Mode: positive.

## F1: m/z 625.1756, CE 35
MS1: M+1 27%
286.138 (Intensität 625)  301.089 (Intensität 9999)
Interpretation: Tentative composition C28H33O16+. This scan alone may not settle the call. It comes off at 34.8 min.

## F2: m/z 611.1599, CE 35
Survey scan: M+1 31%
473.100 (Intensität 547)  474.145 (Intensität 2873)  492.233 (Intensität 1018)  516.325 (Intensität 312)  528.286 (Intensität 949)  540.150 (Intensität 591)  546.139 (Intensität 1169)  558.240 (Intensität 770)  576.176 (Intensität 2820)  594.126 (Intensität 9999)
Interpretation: Composition C27H31O16+; not identified further. This scan alone may not settle the call. It comes off at 35.7 min.

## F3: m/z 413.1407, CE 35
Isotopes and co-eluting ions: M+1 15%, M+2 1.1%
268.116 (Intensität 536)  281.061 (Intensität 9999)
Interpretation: Tentatively N6-Threonylcarbamoyladenosine, CC(O)C(NC(=O)Nc1ncnc2c1ncn2C1OC(CO)C(O)C1O)C(=O)O (C15H20N6O8, [M+H]+). This scan alone may not settle the call. (p = 0.61). It comes off at 33.2 min.
Structure candidates for C15H20N6O8 [M+H]+, most likely first: N6-Threonylcarbamoyladenosine, CC(O)C(NC(=O)Nc1ncnc2c1ncn2C1OC(CO)C(O)C1O)C(=O)O (0.61) | none of these (0.39)

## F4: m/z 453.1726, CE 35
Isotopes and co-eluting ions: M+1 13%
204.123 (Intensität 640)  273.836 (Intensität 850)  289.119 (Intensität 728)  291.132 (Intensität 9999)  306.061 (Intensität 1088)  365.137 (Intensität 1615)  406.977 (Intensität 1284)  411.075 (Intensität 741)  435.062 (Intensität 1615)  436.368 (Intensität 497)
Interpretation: Unassigned. It comes off at 34.7 min.

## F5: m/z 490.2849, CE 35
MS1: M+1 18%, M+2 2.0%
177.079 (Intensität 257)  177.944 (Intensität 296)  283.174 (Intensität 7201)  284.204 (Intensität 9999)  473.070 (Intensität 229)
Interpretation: Tentative formulas, best first: C24H46NO5P2+ (score 0.13, explains 87%). It comes off at 32.2 min.

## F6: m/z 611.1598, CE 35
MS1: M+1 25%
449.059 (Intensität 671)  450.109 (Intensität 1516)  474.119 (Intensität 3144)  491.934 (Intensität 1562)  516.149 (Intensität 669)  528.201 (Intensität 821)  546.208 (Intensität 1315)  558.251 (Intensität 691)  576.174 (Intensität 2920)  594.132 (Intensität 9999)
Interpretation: Composition C27H31O16+; not identified further. This scan alone may not settle the call. It comes off at 35.8 min.

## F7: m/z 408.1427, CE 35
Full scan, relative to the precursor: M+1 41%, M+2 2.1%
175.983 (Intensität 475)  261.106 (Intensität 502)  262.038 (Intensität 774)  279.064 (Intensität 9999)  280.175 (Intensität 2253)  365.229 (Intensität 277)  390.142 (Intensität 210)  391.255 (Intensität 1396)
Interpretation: Unknown. It comes off at 32.5 min.

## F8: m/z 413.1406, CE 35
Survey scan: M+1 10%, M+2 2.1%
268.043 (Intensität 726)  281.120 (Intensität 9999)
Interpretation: Tentatively N6-Threonylcarbamoyladenosine, CC(O)C(NC(=O)Nc1ncnc2c1ncn2C1OC(CO)C(O)C1O)C(=O)O (C15H20N6O8, [M+H]+). This scan alone may not settle the call. (p = 0.61). It comes off at 33.2 min.
Structure candidates for C15H20N6O8 [M+H]+, most likely first: N6-Threonylcarbamoyladenosine, CC(O)C(NC(=O)Nc1ncnc2c1ncn2C1OC(CO)C(O)C1O)C(=O)O (0.61) | none of these (0.39)

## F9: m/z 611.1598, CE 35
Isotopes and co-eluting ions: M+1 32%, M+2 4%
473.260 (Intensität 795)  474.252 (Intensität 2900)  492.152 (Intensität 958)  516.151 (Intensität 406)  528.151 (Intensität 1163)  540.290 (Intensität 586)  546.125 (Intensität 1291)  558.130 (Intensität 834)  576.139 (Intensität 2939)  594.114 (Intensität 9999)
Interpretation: Composition C27H31O16+; not identified further. This scan alone may not settle the call. Much of the strong signal is not assigned to this ion. It comes off at 35.8 min.

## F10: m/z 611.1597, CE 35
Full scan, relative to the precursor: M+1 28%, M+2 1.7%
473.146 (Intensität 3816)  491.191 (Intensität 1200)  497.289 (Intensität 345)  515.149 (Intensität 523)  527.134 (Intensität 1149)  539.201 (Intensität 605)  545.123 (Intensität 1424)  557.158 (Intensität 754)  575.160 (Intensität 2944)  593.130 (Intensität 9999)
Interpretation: Tentative composition C27H31O16+. This scan alone may not settle the call. Much of the strong signal is not assigned to this ion. It comes off at 35.5 min.

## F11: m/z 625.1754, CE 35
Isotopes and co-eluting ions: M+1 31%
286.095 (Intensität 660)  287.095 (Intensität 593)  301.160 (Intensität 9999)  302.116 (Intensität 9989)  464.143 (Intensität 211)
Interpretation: Tentative composition C28H33O16+. This scan alone may not settle the call. (p = 0.81). It comes off at 34.8 min.

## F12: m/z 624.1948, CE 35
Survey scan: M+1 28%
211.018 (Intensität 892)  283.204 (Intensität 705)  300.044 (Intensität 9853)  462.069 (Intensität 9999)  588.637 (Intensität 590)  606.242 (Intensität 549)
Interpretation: Tentative formulas, best first: C32H31N3NaO9+ (score 0.39, explains 80%). It comes off at 32.1 min.

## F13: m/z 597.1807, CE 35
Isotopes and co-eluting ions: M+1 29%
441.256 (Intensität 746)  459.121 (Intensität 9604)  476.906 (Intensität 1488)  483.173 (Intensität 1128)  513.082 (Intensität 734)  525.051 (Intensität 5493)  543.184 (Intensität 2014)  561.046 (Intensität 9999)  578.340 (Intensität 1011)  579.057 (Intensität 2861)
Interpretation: Tentative composition C27H33O15+. This scan alone may not settle the call. Much of the strong signal is not assigned to this ion. It comes off at 35.8 min.

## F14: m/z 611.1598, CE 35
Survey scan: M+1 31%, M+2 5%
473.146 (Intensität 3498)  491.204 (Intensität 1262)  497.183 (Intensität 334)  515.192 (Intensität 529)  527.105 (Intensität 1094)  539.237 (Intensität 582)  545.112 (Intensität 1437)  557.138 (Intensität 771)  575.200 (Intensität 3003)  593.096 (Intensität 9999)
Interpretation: Tentative composition C27H31O16+. Much of the strong signal is not assigned to this ion. It comes off at 35.6 min.

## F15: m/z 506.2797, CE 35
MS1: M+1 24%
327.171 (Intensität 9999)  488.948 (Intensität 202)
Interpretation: Tentative formulas, best first: C24H46NO6P2+ (score 0.55, explains 84%). Top candidate: [M+H]+ of C24H45NO6P2. It comes off at 33.5 min.

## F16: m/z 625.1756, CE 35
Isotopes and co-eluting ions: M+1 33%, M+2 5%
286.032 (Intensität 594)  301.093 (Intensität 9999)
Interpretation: Tentative composition C28H33O16+. This scan alone may not settle the call. It comes off at 34.7 min.

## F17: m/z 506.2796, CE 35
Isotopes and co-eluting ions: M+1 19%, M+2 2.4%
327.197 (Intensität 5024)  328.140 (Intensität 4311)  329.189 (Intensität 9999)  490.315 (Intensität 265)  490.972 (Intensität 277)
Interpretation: Unassigned. It comes off at 33.8 min.

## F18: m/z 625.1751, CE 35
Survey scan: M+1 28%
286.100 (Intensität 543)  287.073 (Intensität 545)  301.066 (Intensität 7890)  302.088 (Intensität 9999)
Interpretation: Tentative composition C28H33O16+. This scan alone may not settle the call. Much of the strong signal is not assigned to this ion. It comes off at 34.8 min.

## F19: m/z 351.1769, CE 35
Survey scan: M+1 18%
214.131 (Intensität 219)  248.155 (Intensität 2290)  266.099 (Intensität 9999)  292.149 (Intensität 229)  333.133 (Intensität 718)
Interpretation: Tentative formulas, best first: C15H31N2O3S2+ (score 0.33, explains 79%). It comes off at 35.5 min.

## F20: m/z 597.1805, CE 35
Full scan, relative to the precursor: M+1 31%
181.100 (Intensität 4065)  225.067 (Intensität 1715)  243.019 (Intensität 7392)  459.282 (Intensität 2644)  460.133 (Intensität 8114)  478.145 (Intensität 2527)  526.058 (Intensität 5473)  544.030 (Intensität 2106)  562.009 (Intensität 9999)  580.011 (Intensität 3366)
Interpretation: Tentative composition C27H33O15+. This scan alone may not settle the call. Much of the strong signal is not assigned to this ion. It comes off at 35.9 min.

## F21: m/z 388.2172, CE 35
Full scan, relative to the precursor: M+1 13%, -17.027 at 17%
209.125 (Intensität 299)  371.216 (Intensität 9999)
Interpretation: Tentative formulas, best first: C15H34NO10+ (score 0.27, explains 68%). It comes off at 35.4 min.

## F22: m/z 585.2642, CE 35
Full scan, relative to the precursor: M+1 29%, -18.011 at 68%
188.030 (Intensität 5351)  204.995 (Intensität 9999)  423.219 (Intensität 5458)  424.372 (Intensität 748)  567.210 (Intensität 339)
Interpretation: Tentative formulas, best first: C34H40F3O3S+ (score 0.28, explains 76%). It comes off at 34.4 min.

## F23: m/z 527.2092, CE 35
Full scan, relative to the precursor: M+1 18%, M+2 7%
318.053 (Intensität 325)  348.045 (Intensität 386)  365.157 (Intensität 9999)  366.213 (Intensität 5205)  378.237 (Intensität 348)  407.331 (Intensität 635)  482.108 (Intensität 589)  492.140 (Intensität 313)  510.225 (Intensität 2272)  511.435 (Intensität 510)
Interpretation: Tentative formulas, best first: C20H35N2O14+ (score 0.15, explains 50%). Mass differences fit C6H10O5 to 365.157. It comes off at 33.7 min.

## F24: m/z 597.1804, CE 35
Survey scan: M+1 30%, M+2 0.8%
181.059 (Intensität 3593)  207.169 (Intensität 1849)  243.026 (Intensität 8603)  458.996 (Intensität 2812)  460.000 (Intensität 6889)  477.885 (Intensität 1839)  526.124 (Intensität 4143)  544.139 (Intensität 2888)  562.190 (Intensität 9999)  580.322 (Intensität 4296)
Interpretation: Tentative composition C27H33O15+. This scan alone may not settle the call. Much of the strong signal is not assigned to this ion. It comes off at 36.0 min.

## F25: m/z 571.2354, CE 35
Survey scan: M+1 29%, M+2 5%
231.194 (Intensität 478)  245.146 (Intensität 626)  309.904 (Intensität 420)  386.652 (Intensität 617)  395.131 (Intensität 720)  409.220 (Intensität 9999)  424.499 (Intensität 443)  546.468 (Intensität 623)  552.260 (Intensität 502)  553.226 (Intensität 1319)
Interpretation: Tentative formulas, best first: C25H40N4O7PS+ (score 0.54, explains 59%). Top candidate: [M+H]+ of C25H39N4O7PS. Mass differences fit H2O to 553.226. It comes off at 35.2 min.

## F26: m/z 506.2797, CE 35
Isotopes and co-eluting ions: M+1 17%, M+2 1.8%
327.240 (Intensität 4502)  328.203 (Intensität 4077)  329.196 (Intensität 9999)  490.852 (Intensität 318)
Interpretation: Tentative formulas, best first: C24H46NO6P2+ (score 0.30, explains 85%). It comes off at 33.8 min.

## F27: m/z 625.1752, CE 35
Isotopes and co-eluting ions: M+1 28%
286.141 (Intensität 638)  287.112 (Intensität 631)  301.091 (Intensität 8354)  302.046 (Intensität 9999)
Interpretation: Tentative composition C28H33O16+. It comes off at 34.9 min.

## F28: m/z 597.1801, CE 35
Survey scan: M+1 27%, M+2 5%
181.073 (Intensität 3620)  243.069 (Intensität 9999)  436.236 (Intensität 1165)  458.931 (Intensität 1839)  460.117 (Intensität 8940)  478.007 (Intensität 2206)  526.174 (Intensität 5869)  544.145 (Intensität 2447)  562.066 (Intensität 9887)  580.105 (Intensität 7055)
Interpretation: Tentative composition C27H33O15+. This scan alone may not settle the call. Much of the strong signal is not assigned to this ion. It comes off at 36.0 min.

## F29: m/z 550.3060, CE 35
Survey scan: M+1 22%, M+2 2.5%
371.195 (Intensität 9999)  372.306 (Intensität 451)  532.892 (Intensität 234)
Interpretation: Unknown. It comes off at 35.2 min.

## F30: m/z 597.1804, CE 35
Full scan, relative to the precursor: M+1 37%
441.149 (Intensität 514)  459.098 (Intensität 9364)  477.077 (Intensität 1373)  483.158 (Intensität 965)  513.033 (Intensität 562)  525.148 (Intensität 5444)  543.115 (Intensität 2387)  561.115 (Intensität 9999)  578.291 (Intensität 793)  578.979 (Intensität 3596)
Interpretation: Tentative composition C27H33O15+. This scan alone may not settle the call. Much of the strong signal is not assigned to this ion. It comes off at 35.9 min.

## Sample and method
Listed for the study as a whole: Petroselinum crispum, blank sample
MS platform: LTQ-FT (Thermo Fisher Scientific)
Sample metadata: tissue: shoot; organism: Petroselinum crispum; cultivar: Paramount; treatment: greenhouse grown
Study: LC-MS analysis of parsley
